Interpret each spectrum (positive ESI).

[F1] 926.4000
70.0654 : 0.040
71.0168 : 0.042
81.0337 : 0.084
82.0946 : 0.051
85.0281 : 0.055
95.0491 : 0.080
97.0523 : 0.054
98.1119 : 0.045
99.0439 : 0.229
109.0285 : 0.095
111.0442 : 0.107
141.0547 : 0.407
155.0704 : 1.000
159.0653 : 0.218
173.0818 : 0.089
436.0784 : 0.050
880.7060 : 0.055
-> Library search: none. No formula scored well. By mass alone: 159.0653 C7H11O4+, 155.0704 C8H11O3+, 141.0547 C7H9O3+, 111.0442 C6H7O2+, 99.0439 C5H7O2+. Eluted at 4.4 min.

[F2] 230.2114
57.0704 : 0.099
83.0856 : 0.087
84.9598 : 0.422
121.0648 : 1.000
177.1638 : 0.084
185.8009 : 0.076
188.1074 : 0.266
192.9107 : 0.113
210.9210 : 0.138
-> Fragments: 83.0856 C6H11+, 57.0704 C4H9+. Composition C13H28NO2+; not identified further. Eluted at 4.4 min.

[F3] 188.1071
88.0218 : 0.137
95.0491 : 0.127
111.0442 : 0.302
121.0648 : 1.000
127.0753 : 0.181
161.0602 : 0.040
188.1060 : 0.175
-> Fragment formulas: 121.0648 C8H9O+, 95.0491 C6H7O+. Ion formula probably C12H14NO+. Eluted at 4.6 min.

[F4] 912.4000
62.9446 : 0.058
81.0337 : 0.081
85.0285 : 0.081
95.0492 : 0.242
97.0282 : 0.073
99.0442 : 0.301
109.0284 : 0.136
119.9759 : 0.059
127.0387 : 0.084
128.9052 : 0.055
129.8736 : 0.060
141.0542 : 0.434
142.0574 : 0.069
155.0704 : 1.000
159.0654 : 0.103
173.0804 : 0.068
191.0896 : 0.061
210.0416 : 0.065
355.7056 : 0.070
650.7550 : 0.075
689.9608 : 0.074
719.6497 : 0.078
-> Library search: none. No formula scored well. By mass alone: 159.0654 C7H11O4+, 155.0704 C8H11O3+, 109.0284 C6H5O2+, 99.0442 C5H7O2+, 95.0492 C6H7O+. Eluted at 4.9 min.

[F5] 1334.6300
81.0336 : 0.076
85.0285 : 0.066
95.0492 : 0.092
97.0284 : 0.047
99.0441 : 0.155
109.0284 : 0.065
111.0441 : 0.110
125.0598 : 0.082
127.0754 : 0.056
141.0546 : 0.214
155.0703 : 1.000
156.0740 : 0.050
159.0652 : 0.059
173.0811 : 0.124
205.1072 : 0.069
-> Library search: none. No formula scored well. By mass alone: 173.0811 C8H13O4+, 155.0703 C8H11O3+, 141.0546 C7H9O3+, 111.0441 C6H7O2+, 99.0441 C5H7O2+. Eluted at 5.3 min.

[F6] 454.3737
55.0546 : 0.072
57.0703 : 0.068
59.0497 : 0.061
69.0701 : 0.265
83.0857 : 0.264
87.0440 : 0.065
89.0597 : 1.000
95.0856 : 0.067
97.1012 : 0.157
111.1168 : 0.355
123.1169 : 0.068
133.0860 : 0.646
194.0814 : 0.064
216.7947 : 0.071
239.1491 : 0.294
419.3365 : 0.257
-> Peaks explained: 239.1491 C10H23O6+, 133.0860 C6H13O3+, 111.1168 C8H15+, 89.0597 C4H9O2+, 83.0857 C6H11+, 69.0701 C5H9+. Tentatively CCCCCCCCCCCOCCOCCOCCOCCOCCOCCO or a related isomer (C23H48O7, [M+NH4]+). Eluted at 5.3 min.

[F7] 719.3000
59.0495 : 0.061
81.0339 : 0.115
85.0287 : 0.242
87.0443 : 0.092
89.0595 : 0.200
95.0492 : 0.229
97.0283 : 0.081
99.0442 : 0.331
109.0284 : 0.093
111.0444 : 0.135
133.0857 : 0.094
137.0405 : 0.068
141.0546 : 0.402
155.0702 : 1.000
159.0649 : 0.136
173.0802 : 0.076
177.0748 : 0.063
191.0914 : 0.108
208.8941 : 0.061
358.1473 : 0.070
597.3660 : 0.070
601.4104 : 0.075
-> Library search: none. No formula scored well. By mass alone: 155.0702 C8H11O3+, 141.0546 C7H9O3+, 99.0442 C5H7O2+, 95.0492 C6H7O+, 85.0287 C4H5O2+. Eluted at 5.3 min.

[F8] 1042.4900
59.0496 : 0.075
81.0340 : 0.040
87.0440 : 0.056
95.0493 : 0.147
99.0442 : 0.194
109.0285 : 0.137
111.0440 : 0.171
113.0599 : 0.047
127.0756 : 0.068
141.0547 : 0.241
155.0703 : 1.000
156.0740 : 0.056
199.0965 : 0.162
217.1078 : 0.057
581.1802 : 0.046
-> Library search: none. No formula scored well. By mass alone: 155.0703 C8H11O3+, 141.0547 C7H9O3+, 111.0440 C6H7O2+, 99.0442 C5H7O2+, 95.0493 C6H7O+. Eluted at 5.3 min.

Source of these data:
Organism or sample type: Homo sapiens
Mass spectrometer: Q Exactive
Time: waking
Extract: 80% methanol
Material: saliva
Study: SEED - Saliva Dataset
Keywords: saliva, human, SEED
